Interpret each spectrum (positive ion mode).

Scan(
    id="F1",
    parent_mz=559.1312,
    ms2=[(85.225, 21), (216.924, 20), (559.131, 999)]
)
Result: Reads as siloxane background ion. This scan alone may not settle the call. (p = 0.93). tR 8.5 min.

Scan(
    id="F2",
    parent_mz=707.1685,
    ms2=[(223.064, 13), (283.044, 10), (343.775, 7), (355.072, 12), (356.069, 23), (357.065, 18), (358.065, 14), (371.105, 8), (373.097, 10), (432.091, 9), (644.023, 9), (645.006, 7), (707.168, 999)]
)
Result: Reads as siloxane background ion. This scan alone may not settle the call. (p = 0.93). tR 9.6 min.

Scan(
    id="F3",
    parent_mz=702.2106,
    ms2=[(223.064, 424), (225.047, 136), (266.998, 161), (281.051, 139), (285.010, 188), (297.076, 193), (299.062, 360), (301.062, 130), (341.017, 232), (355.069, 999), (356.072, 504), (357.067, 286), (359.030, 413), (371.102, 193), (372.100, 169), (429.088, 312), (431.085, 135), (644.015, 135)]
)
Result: Formula: undetermined. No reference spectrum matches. tR 9.6 min.

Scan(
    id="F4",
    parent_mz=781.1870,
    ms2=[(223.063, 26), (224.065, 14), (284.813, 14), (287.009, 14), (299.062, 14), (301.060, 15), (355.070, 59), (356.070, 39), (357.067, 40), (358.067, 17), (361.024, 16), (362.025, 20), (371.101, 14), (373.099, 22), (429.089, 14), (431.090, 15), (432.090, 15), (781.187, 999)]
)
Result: Reads as siloxane background ion. This scan alone may not settle the call. (p = 0.93). tR 10.1 min.

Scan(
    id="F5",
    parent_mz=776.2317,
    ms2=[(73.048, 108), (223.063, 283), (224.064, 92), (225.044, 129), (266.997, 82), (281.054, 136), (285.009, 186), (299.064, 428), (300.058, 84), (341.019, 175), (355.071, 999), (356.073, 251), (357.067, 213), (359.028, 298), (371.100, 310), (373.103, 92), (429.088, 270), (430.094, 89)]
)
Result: Formula: undetermined. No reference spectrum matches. tR 10.1 min.

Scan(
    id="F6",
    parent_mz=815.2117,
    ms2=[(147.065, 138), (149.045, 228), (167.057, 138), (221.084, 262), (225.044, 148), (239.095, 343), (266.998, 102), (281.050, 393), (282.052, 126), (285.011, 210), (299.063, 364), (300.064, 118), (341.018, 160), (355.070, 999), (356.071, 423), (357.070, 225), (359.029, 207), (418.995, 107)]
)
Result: By mass alone: 149.045 C5H9O5+, 147.065 C6H11O4+. Formula: undetermined. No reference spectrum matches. tR 10.5 min.

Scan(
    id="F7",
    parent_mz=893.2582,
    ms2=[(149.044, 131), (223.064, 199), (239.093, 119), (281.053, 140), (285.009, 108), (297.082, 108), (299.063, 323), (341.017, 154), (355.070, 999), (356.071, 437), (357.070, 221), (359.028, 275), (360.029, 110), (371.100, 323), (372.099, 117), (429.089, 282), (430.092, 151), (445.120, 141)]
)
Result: By mass alone: 149.044 C5H9O5+. Formula: undetermined. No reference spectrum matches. tR 10.5 min.

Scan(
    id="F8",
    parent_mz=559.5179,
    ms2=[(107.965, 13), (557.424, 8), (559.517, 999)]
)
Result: Ion formula C34H68N2NaO2+; adduct and structure open. Another ion of the same compound would help confirm this. tR 11.4 min.

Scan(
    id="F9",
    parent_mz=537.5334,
    ms2=[(129.986, 40), (281.293, 200), (282.278, 999, "C18H36NO+"), (283.281, 164), (299.306, 266, "C18H39N2O+"), (300.308, 44), (318.792, 124), (336.804, 82), (354.824, 35), (363.793, 131), (371.158, 34), (381.799, 80), (408.788, 95), (409.791, 37), (415.805, 45), (426.800, 123), (453.786, 86)]
)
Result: [M+H]+ of C34H68N2O2; a weak lead is N-[2-(hexadecanoylamino)ethyl]hexadecanamide, CCCCCCCCCCCCCCCC(=O)NCCNC(=O)CCCCCCCCCCCCCCC or something close to it. Class: Fatty Acyls. (p = 0.65). tR 11.4 min.
Structure candidates for C34H68N2O2 [M+H]+, most likely first: N-[2-(hexadecanoylamino)ethyl]hexadecanamide, CCCCCCCCCCCCCCCC(=O)NCCNC(=O)CCCCCCCCCCCCCCC, p=0.65 | not listed, p=0.35

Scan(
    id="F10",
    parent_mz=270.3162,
    ms2=[(102.129, 43), (186.221, 306, "C12H28N+"), (270.315, 999, "precursor")]
)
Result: Ion formula C18H40N+; adduct and structure open. Class: Organonitrogen compounds. (p = 1.00). tR 12.1 min.

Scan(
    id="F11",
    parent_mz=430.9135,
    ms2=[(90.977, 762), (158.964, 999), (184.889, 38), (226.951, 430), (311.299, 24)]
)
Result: Likely salt cluster ion: C6H6O12Na7+. (p = 0.84). tR 12.1 min.

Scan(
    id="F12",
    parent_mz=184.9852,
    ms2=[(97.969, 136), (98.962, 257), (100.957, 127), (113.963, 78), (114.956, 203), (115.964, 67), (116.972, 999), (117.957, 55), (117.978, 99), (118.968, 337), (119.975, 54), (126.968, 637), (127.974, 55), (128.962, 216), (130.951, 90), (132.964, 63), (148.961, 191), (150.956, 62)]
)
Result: Reads as inorganic or metal-containing ion. (p = 0.80). tR 12.2 min.

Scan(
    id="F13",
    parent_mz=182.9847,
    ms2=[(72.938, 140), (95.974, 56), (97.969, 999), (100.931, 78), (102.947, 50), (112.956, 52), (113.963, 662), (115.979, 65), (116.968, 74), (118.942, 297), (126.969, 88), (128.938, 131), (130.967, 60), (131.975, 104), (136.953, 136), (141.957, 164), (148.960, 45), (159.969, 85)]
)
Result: Reads as inorganic or metal-containing ion. (p = 0.80). tR 12.4 min.

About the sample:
Organism or sample type: Homo sapiens
MS platform: maXis
Run details: treatment: before probiotic supplement; material: urine; method: C18 RP-UHPLC, positive, Bruker maXis Impact; clinical group: pregnant
Dataset: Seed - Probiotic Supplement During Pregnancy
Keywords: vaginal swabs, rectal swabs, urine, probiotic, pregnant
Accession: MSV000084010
